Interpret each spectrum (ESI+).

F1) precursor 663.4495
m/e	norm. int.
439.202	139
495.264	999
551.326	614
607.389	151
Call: [M+H]+ of C42H63O4P, probably Tris(2,4-di-tert-butylphenyl)phosphate, CC(C)(C)c1ccc(OP(=O)(Oc2ccc(C(C)(C)C)cc2C(C)(C)C)Oc2ccc(C(C)(C)C)cc2C(C)(C)C)c(C(C)(C)C)c1. Class: Organic phosphoric acids and derivatives. (p = 0.80). It comes off at 76.5 min.
Structure candidates for C42H63O4P [M+H]+, most likely first: Tris(2,4-di-tert-butylphenyl)phosphate, CC(C)(C)c1ccc(OP(=O)(Oc2ccc(C(C)(C)C)cc2C(C)(C)C)Oc2ccc(C(C)(C)C)cc2C(C)(C)C)c(C(C)(C)C)c1 (80%) | tris(3,5-ditert-butylphenyl) phosphate, CC(C)(C)c1cc(OP(=O)(Oc2cc(C(C)(C)C)cc(C(C)(C)C)c2)Oc2cc(C(C)(C)C)cc(C(C)(C)C)c2)cc(C(C)(C)C)c1 (4%) | none of these (16%)

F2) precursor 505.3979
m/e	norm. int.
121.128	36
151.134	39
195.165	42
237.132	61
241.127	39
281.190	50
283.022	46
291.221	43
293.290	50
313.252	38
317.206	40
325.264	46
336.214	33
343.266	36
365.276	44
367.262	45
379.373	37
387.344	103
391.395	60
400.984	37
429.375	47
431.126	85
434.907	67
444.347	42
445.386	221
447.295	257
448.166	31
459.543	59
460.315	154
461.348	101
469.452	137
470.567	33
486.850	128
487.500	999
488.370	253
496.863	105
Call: Tentative composition C30H53N2O4+. This scan alone may not settle the call. Some main peaks are unassigned, so the spectrum may be mixed. It comes off at 77.1 min.

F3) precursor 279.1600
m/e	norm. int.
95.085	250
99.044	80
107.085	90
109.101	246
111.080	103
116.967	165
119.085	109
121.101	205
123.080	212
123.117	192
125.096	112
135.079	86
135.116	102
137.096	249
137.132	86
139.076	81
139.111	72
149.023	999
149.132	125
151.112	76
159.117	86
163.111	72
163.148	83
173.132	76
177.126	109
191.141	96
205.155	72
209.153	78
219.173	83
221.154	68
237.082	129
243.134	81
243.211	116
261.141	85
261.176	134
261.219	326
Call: By mass alone: 137.096 C9H13O+, 109.101 C8H13+, 95.085 C7H11+. It comes off at 77.1 min.

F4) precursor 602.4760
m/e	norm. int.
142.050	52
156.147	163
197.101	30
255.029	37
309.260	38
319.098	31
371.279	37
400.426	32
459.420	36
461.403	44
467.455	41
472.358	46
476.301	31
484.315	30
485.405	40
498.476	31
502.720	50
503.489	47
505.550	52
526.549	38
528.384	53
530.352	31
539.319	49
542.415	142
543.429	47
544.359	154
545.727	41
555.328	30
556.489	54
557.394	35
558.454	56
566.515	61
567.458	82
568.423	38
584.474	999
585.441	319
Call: Tentative composition C37H64NO5+. This scan alone may not settle the call. It comes off at 76.7 min.

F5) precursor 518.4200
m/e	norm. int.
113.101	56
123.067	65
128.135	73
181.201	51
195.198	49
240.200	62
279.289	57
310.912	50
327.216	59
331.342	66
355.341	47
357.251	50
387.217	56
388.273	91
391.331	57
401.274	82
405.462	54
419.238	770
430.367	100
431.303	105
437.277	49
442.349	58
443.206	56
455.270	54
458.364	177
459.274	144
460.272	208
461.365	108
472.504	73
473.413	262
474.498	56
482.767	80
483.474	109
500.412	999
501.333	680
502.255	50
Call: Tentative composition C32H56NO4+. This scan alone may not settle the call. It comes off at 76.9 min.

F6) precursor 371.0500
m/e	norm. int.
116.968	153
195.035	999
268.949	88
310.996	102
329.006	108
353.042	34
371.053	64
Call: Ranked ion formulas (unconfirmed): C15H16FN2O4S2+ (score 0.33, explains 96%). It comes off at 76.9 min.

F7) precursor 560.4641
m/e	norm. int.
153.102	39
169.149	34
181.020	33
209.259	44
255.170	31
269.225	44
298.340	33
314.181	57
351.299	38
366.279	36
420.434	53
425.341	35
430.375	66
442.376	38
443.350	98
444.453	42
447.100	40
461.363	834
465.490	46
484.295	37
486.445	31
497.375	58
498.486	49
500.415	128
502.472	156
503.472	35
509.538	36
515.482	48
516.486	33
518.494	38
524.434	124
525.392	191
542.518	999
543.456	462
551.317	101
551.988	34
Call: Tentative composition C35H62NO4+. This scan alone may not settle the call. It comes off at 77.0 min.

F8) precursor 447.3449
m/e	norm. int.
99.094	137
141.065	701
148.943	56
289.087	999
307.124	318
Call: Tentative composition C28H47O4+. This scan alone may not settle the call. Some main peaks are unassigned, so the spectrum may be mixed. It comes off at 77.1 min.

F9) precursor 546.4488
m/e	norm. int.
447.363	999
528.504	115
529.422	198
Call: Tentative composition C34H60NO4+. It comes off at 76.5 min.

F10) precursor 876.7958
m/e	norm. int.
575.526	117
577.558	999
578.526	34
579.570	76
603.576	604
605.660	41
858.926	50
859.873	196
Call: Composition C55H106NO6+; not identified further. This scan alone may not settle the call. It comes off at 76.5 min.

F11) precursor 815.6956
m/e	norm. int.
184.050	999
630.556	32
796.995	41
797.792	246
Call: Tentatively the lipid SM 42:1;O2 (C47H95N2O6P, [M+H]+). (p = 0.61). It comes off at 77.0 min.

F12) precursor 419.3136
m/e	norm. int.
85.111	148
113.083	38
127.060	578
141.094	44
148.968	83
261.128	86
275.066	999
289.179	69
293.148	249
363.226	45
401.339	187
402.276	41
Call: Tentative composition C26H43O4+. Some main peaks are unassigned, so the spectrum may be mixed. It comes off at 76.8 min.

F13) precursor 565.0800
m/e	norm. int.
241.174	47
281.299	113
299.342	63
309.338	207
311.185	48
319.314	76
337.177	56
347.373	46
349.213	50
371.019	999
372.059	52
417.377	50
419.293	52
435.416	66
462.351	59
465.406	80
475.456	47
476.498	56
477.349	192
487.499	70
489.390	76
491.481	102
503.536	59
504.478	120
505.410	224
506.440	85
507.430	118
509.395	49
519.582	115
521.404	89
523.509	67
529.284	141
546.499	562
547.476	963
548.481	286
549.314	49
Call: Tentative composition C16H27N2O16P2+. It comes off at 77.0 min.

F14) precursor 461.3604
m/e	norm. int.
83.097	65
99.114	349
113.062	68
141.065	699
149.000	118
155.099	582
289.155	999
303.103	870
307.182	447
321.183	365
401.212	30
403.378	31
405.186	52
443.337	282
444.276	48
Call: Composition C29H49O4+; not identified further. This scan alone may not settle the call. Some main peaks are unassigned, so the spectrum may be mixed. It comes off at 76.8 min.

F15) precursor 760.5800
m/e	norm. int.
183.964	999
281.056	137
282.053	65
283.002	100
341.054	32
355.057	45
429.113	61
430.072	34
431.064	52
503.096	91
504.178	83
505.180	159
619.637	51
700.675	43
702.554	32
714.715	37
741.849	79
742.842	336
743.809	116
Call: Fragments: 281.056 C13H14O5P+, 183.964 C2H3NO7P+. Tentatively the lipid PC 34:1 (C42H82NO8P, [M+H]+). (p = 0.61). It comes off at 76.3 min.

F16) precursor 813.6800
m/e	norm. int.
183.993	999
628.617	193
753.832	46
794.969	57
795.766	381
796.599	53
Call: Tentative composition C47H94N2O6P+. This scan alone may not settle the call. It comes off at 76.4 min.

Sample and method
Sample origin: Mus musculus
Mass spectrometer: LTQ Orbitrap Velos
Preparation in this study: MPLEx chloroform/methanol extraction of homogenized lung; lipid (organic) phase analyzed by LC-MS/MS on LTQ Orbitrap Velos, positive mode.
Material: lung
Method: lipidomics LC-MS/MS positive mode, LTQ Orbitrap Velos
Time: 4 days
Dataset: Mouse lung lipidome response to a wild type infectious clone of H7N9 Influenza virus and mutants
Tags: omics, lipidomics, H7N9
Accession: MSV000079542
